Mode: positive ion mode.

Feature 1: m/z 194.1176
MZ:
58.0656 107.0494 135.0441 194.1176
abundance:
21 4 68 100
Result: [M]+ of C11H16NO2; best candidate, uncertain: (4-carboxyphenyl)methyl-trimethylazanium, C[N+](C)(C)Cc1ccc(C(=O)O)cc1. Retention time: 2 s.
Fragment ions: 194.1176 = C11H16NO2+ precursor; 135.0441 = C8H7O2+ (loss of C3H9N); 107.0494 = C7H7O+ (loss of C4H9NO); 58.0656 = C3H8N+ (loss of C8H8O2)
Ranked candidates for C11H16NO2 [M]+: (4-carboxyphenyl)methyl-trimethylazanium, C[N+](C)(C)Cc1ccc(C(=O)O)cc1: 0.58; (3-carboxyphenyl)methyl-trimethylazanium, C[N+](C)(C)Cc1cccc(C(=O)O)c1: 0.06; something else: 0.36

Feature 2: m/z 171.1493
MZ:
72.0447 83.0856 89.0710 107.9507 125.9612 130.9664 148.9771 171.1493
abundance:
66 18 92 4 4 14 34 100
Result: Ion C9H19N2O+, likely [M+H]+ of C9H18N2O; structure open. Retention time: 3 s.
Fragment ions: 171.1493 = C9H19N2O+ precursor; 89.0710 = C3H9N2O+ (loss of C6H10); 83.0856 = C6H11+ (loss of C3H8N2O); 72.0447 = C3H6NO+ (loss of C6H13N)
Ranked candidates for C9H18N2O [M+H]+: 3-Cyclohexyl-1,1-dimethylurea, CN(C)C(=O)NC1CCCCC1: 0.25; something else: 0.75

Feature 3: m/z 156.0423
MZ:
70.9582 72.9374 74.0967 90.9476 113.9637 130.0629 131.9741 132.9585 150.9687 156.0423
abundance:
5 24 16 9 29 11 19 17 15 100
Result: Likely inorganic or metal-containing ion. A better scan would help confirm this. Retention time: 3 s.

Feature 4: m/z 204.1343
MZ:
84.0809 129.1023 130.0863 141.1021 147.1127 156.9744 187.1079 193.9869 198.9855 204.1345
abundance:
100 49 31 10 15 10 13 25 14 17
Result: Likely GK dipeptide, NCCCCC(NC(=O)CN)C(=O)O or a close isomer (C8H17N3O3, [M+H]+). Class: Carboxylic acids and derivatives. Retention time: 14 s.
Fragment ions: 204.1345 = C8H18N3O3+ precursor; 187.1079 = C8H15N2O3+ (loss of NH3); 147.1127 = C6H15N2O2+ (loss of C2H3NO); 141.1021 = C7H13N2O+ (loss of CH5NO2); 130.0863 = C6H12NO2+ (loss of C2H6N2O); 129.1023 = C6H13N2O+ (loss of C2H5NO2); 84.0809 = C5H10N+ (loss of C3H8N2O3)
Ranked candidates for C8H17N3O3 [M+H]+: GK dipeptide, NCCCCC(NC(=O)CN)C(=O)O: 0.76; lysylglycine, NCCCCC(N)C(=O)NCC(=O)O: 0.04; something else: 0.20

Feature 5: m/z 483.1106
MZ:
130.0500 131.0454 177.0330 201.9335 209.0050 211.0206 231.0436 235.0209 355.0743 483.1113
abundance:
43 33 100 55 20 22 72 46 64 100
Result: Low-mass fragments fit 130.0500 C5H8NO3+. No formula scored well. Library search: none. Retention time: 15 s.

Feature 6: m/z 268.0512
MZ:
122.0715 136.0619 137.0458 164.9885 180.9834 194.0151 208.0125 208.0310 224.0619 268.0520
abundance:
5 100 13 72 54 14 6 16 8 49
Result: Ion formula C9H15KN3O2S+; adduct and structure open. This ion alone may not settle the call. Retention time: 17 s.
Fragment ions: 268.0520 = C9H15KN3O2S+ precursor; 224.0619 = C8H15KN3S+ (loss of CO2); 208.0310 = C7H11KN3S+ (loss of C2H4O2); 194.0151 = C6H9KN3S+ (loss of C3H6O2); 180.9834 = C5H6KN2OS+ (loss of C4H9NO); 164.9885 = C5H6KN2S+ (loss of C4H9NO2); 122.0715 = C6H8N3+ (loss of C3H7KO2S)

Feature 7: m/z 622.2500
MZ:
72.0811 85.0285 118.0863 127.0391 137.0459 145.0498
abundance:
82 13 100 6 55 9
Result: Best ion formula, uncertain: C26H41N5NaO9S+. This ion alone may not settle the call. Retention time: 20 s.
Fragment ions: 145.0498 = C6H9O4+; 137.0459 = C5H5N4O+; 127.0391 = C6H7O3+; 118.0863 = C5H12NO2+; 85.0285 = C4H5O2+; 72.0811 = C4H10N+

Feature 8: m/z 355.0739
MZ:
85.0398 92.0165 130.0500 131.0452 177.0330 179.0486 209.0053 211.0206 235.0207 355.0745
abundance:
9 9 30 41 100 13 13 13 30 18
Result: Likely Cys-Gly disulfide, NC(CSSCC(N)C(=O)NCC(=O)O)C(=O)NCC(=O)O or a close isomer (C10H18N4O6S2, [M+H]+). Class: Carboxylic acids and derivatives. Retention time: 21 s.
Fragment ions: 355.0745 = C10H19N4O6S2+ precursor; 235.0207 = C7H11N2O3S2+ (loss of C3H8N2O3); 211.0206 = C5H11N2O3S2+ (loss of C5H8N2O3); 209.0053 = C5H9N2O3S2+ (loss of C5H10N2O3); 179.0486 = C5H11N2O3S+ (loss of C5H8N2O3S); 177.0330 = C5H9N2O3S+ (loss of C5H10N2O3S); 131.0452 = C4H7N2O3+; 130.0500 = C5H8NO3+; 92.0165 = C2H6NOS+; 85.0398 = C3H5N2O+
Ranked candidates for C10H18N4O6S2 [M+H]+: Cys-Gly disulfide, NC(CSSCC(N)C(=O)NCC(=O)O)C(=O)NCC(=O)O: 0.74; something else: 0.26

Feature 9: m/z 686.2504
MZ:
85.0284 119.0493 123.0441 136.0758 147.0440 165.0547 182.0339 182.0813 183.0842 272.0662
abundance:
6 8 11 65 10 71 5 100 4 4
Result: Low-mass fragments fit 136.0758 C8H10NO+, 123.0441 C7H7O2+, 85.0284 C4H5O2+. Tentative formulas, best first: C35H41N3NaO8S+ (100% of fragment height). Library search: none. Retention time: 22 s.

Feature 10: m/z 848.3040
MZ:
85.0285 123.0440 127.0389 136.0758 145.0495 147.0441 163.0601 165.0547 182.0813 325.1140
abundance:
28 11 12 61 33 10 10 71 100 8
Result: Low-mass fragments fit 163.0601 C6H11O5+, 145.0495 C6H9O4+, 136.0758 C8H10NO+, 127.0389 C6H7O3+, 123.0440 C7H7O2+, 85.0285 C4H5O2+. No formula scored well. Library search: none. Retention time: 22 s.

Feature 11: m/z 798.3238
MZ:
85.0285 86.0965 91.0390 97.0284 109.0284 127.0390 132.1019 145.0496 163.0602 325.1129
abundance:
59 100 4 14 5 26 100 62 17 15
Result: Best ion formula, uncertain: C30H56NO23+. Retention time: 23 s.
Fragment ions: 325.1129 = C12H21O10+; 163.0602 = C6H11O5+; 145.0496 = C6H9O4+; 132.1019 = C6H14NO2+; 127.0390 = C6H7O3+; 109.0284 = C6H5O2+; 97.0284 = C5H5O2+; 91.0390 = C3H7O3+; 86.0965 = C5H12N+; 85.0285 = C4H5O2+

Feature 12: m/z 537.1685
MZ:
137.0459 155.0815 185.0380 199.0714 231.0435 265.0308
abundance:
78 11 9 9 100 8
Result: Likely Inosine, O=c1nc[nH]c2c1ncn2C1OC(CO)C(O)C1O (C10H12N4O5, [2M+H]+). This ion alone may not settle the call. Retention time: 23 s.
Fragment ions: 199.0714 = C8H11N2O4+; 155.0815 = C7H11N2O2+; 137.0459 = C5H5N4O+ from *n1cnc2c(=O)nc[nH]c21

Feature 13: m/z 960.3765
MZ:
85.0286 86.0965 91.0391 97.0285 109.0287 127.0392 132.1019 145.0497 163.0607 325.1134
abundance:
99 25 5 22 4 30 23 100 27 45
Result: Low-mass fragments fit 145.0497 C6H9O4+, 132.1019 C6H14NO2+, 127.0392 C6H7O3+, 97.0285 C5H5O2+, 91.0391 C3H7O3+, 86.0965 C5H12N+, 85.0286 C4H5O2+. No formula scored well. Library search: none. Retention time: 23 s.

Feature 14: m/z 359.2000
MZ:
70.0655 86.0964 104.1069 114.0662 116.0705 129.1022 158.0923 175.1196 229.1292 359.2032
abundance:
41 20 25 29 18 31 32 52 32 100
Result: Low-mass fragments fit 158.0923 C6H12N3O2+, 129.1022 C6H13N2O+, 116.0705 C5H10NO2+, 114.0662 C4H8N3O+, 104.1069 C5H14NO+, 86.0964 C5H12N+, 70.0655 C4H8N+. No formula scored well. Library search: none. Retention time: 24 s.

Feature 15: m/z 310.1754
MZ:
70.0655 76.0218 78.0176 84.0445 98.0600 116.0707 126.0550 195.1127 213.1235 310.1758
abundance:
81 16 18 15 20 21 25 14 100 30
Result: Likely Pro-Pro-Pro, O=C(O)C1CCCN1C(=O)C1CCCN1C(=O)C1CCCN1 or a close isomer (C15H23N3O4, [M+H]+). Class: Polypeptides. Retention time: 24 s.
Fragment ions: 310.1758 = C15H24N3O4+ precursor; 213.1235 = C10H17N2O3+ (loss of C5H7NO); 195.1127 = C10H15N2O2+ (loss of C5H9NO2); 126.0550 = C6H8NO2+ (loss of C9H16N2O2); 116.0707 = C5H10NO2+ (loss of C10H14N2O2); 98.0600 = C5H8NO+; 84.0445 = C4H6NO+; 70.0655 = C4H8N+
Ranked candidates for C15H23N3O4 [M+H]+: Pro-Pro-Pro, O=C(O)C1CCCN1C(=O)C1CCCN1C(=O)C1CCCN1: 0.75; something else: 0.25

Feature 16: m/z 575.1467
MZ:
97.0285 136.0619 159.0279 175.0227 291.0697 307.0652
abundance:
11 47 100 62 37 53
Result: Low-mass fragments fit 136.0619 C5H6N5+, 97.0285 C5H5O2+. No formula scored well. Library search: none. Retention time: 25 s.

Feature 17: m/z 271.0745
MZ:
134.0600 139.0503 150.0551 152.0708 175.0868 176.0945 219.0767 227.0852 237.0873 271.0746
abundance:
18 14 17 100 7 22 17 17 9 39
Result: Best ion formula, uncertain: C11H15N2O4S+. Retention time: 26 s.
Fragment ions: 271.0746 = C11H15N2O4S+ precursor; 237.0873 = C11H13N2O4+ (loss of H2S); 227.0852 = C10H15N2O2S+ (loss of CO2); 219.0767 = C11H11N2O3+ (loss of H4OS); 176.0945 = C10H12N2O+•; 175.0868 = C10H11N2O+ (loss of CH4O3S); 152.0708 = C8H10NO2+ (loss of C3H5NO2S); 150.0551 = C8H8NO2+ (loss of C3H7NO2S); 139.0503 = C6H7N2O2+ (loss of C5H8O2S); 134.0600 = C8H8NO+ (loss of C3H7NO3S)
Ranked candidates for C11H14N2O4S [M+H]+: Cc1ncc(CO)c(C2NC(C(=O)O)CS2)c1O: 0.50; something else: 0.50

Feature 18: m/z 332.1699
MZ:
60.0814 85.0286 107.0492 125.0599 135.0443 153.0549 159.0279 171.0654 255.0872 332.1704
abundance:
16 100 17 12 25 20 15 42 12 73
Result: A weak lead: CAR 8:2;O3, C15H25NO7, [M+H]+. Retention time: 27 s.
Fragment ions: 332.1704 = C15H26NO7+ precursor; 255.0872 = C12H15O6+ (loss of C3H11NO); 171.0654 = C8H11O4+ (loss of C7H15NO3); 159.0279 = C6H7O5+ (loss of C9H19NO2); 153.0549 = C8H9O3+ (loss of C7H17NO4); 135.0443 = C8H7O2+ (loss of C7H19NO5); 125.0599 = C7H9O2+; 107.0492 = C7H7O+; 85.0286 = C4H5O2+; 60.0814 = C3H10N+

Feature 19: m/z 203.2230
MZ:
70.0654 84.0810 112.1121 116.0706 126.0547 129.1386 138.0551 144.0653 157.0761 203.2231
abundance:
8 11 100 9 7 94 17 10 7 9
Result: Likely Spermine, NCCCNCCCCNCCCN (C10H26N4, [M+H]+). Retention time: 27 s.

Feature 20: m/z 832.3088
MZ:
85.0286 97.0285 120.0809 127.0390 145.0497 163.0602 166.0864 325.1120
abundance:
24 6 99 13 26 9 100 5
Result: Best ion formula, uncertain: C33H54NO23+. Retention time: 30 s.
Fragment ions: 325.1120 = C12H21O10+; 166.0864 = C9H12NO2+; 163.0602 = C6H11O5+; 145.0497 = C6H9O4+; 127.0390 = C6H7O3+; 120.0809 = C8H10N+; 97.0285 = C5H5O2+; 85.0286 = C4H5O2+

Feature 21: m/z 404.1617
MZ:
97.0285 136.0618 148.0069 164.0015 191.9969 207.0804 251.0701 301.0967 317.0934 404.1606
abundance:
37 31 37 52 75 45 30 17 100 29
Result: Low-mass fragments fit 136.0618 C5H6N5+, 97.0285 C5H5O2+. No formula scored well. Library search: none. Retention time: 31 s.

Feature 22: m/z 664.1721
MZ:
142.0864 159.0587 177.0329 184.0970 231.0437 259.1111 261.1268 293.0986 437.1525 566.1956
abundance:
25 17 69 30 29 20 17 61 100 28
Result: Mass differences fit H3PO4 to 566.1956. Low-mass fragments fit 142.0864 C7H12NO2+. No formula scored well. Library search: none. Retention time: 32 s.

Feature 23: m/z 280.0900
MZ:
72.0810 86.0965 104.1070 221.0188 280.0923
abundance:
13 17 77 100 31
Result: Best ion formula, uncertain: C7H14N5O7+. Possibly formed in the source. Retention time: 34 s.
Fragment ions: 280.0923 = C7H14N5O7+ precursor; 104.1070 = C5H14NO+ (loss of C2N4O6); 86.0965 = C5H12N+ (loss of C2H2N4O7); 72.0810 = C4H10N+

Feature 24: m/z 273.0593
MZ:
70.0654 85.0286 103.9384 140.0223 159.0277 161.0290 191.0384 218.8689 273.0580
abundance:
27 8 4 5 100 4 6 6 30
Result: Ion C10H10N4NaO4+, likely [M+Na]+ of C10H10N4O4; structure open. Retention time: 34 s.
Fragment ions: 273.0580 = C10H10N4NaO4+ precursor; 159.0277 = C5H4N4NaO+ (loss of C5H6O3); 85.0286 = C4H5O2+ (loss of C6H5N4NaO2); 70.0654 = C4H8N+
Ranked candidates for C10H10N4O4 [M+Na]+: O=c1[nH]cnc2c1ncn2C1OC(CO)C2OC21: 0.09; O=c1[nH]cnc2c1ncn2C1OC(CO)=CC1O: 0.03; something else: 0.88

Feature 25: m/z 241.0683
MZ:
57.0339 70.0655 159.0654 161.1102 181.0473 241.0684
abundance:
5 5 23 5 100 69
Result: Likely triacetin, CC(=O)OCC(COC(C)=O)OC(C)=O (C9H14O6, [M+Na]+). Class: Glycerolipids. Retention time: 35 s.
Fragment ions: 241.0684 = C9H14NaO6+ precursor; 181.0473 = C7H10NaO4+ (loss of C2H4O2); 159.0654 = C7H11O4+ (loss of C2H3NaO2); 57.0339 = C3H5O+ (loss of C6H9NaO5)
Ranked candidates for C9H14O6 [M+Na]+: triacetin, CC(=O)OCC(COC(C)=O)OC(C)=O: 0.78; something else: 0.22

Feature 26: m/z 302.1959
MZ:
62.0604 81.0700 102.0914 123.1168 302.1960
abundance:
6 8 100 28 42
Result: [M+H]+ of C15H27NO5; best candidate, uncertain: CC1(C)CC(OC(=O)CCC(=O)O)CC(C)(C)N1CCO. Retention time: 36 s.
Fragment ions: 302.1960 = C15H28NO5+ precursor; 123.1168 = C9H15+ (loss of C6H13NO5); 102.0914 = C5H12NO+; 81.0700 = C6H9+; 62.0604 = C2H8NO+
Ranked candidates for C15H27NO5 [M+H]+: CC1(C)CC(OC(=O)CCC(=O)O)CC(C)(C)N1CCO: 0.65; CC1(C)CC(O)CC(C)(C)N1CCOC(=O)CCC(=O)O: 0.05; CCON1C(C)(C)CC(OC(=O)CCC(=O)O)CC1(C)C: 0.04; CC(O)N1C(C)(C)CC(OC(=O)CCC(=O)O)CC1(C)C: 0.03; something else: 0.23

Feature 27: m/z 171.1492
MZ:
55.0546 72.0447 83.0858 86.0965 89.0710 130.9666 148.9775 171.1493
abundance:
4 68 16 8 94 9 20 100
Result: Ion C9H19N2O+, likely [M+H]+ of C9H18N2O; structure open. Retention time: 37 s.
Fragment ions: 171.1493 = C9H19N2O+ precursor; 89.0710 = C3H9N2O+ (loss of C6H10); 86.0965 = C5H12N+ (loss of C4H7NO); 83.0858 = C6H11+ (loss of C3H8N2O); 72.0447 = C3H6NO+ (loss of C6H13N); 55.0546 = C4H7+ (loss of C5H12N2O)
Ranked candidates for C9H18N2O [M+H]+: 3-Cyclohexyl-1,1-dimethylurea, CN(C)C(=O)NC1CCCCC1: 0.28; something else: 0.72

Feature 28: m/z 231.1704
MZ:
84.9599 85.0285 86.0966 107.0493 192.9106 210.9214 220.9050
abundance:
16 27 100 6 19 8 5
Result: Best ion formula, uncertain: C11H23N2O3+. Class: Carboxylic acids and derivatives. Retention time: 37 s.
Fragment ions: 107.0493 = C7H7O+ (loss of C4H16N2O2); 86.0966 = C5H12N+ (loss of C6H11NO3); 85.0285 = C4H5O2+ (loss of C7H18N2O)
Ranked candidates for C11H22N2O3 [M+H]+: Leucylvaline, CC(C)CC(N)C(=O)NC(C(=O)O)C(C)C: 0.09; H-Ile-Val-OH, CCC(C)C(N)C(=O)NC(C(=O)O)C(C)C: 0.09; something else: 0.82

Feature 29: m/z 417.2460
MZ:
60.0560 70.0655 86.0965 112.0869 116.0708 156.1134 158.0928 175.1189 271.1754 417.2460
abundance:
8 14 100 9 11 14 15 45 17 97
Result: Ion C17H33N6O6+, likely [M+H]+ of C17H32N6O6; structure open. Class: Polypeptides. Retention time: 38 s.
Fragment ions: 417.2460 = C17H33N6O6+ precursor; 175.1189 = C6H15N4O2+; 158.0928 = C6H12N3O2+; 156.1134 = C7H14N3O+; 116.0708 = C5H10NO2+; 112.0869 = C5H10N3+; 86.0965 = C5H12N+; 70.0655 = C4H8N+
Ranked candidates for C17H32N6O6 [M+H]+: glutamylleucylarginine, CC(C)CC(NC(=O)C(N)CCC(=O)O)C(=O)NC(CCCN=C(N)N)C(=O)O: 0.09; CC(C)CC(NC(=O)CCC(N)C(=O)O)C(=O)NC(CCCN=C(N)N)C(=O)O: 0.06; leucylglutamylarginine, CC(C)CC(N)C(=O)NC(CCC(=O)O)C(=O)NC(CCCN=C(N)N)C(=O)O: 0.04; something else: 0.81

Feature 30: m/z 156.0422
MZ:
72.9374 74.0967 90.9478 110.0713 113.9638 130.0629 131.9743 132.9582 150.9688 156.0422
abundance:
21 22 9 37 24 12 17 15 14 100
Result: Likely inorganic or metal-containing ion. A better scan would help confirm this. Retention time: 38 s.

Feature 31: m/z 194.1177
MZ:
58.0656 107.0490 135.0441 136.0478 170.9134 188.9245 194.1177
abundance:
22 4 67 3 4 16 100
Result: [M]+ of C11H16NO2; a weak lead is (4-carboxyphenyl)methyl-trimethylazanium, C[N+](C)(C)Cc1ccc(C(=O)O)cc1 or something close to it. Class: Benzene and substituted derivatives. Retention time: 40 s.
Fragment ions: 194.1177 = C11H16NO2+ precursor; 135.0441 = C8H7O2+ (loss of C3H9N); 107.0490 = C7H7O+ (loss of C4H9NO); 58.0656 = C3H8N+ (loss of C8H8O2)
Ranked candidates for C11H16NO2 [M]+: (4-carboxyphenyl)methyl-trimethylazanium, C[N+](C)(C)Cc1ccc(C(=O)O)cc1: 0.43; (3-carboxyphenyl)methyl-trimethylazanium, C[N+](C)(C)Cc1cccc(C(=O)O)c1: 0.03; something else: 0.54

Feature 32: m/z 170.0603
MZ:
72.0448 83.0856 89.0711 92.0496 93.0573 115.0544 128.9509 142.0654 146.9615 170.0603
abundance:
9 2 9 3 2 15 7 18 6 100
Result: [M+H-H2O]+ of C11H9NO2; best candidate, uncertain: Indoleacrylic acid, O=C(O)C=Cc1c[nH]c2ccccc12. Retention time: 48 s.

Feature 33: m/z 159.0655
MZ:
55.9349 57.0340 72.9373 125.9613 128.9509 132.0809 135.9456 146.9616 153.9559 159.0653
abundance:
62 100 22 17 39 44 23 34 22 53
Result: Best ion formula, uncertain: C7H11O4+. Retention time: 56 s.

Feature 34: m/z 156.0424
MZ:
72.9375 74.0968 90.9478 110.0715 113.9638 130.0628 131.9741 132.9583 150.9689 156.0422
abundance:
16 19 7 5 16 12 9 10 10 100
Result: Likely inorganic or metal-containing ion. A better scan would help confirm this. Retention time: 68 s.

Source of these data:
Sample origin: Mus musculus
Acquired on: Q Exactive
Method: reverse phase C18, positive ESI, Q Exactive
Extract: methanol-water (1:1)
Material: liver
Title: ABX 3D Mouse Plates 1-16
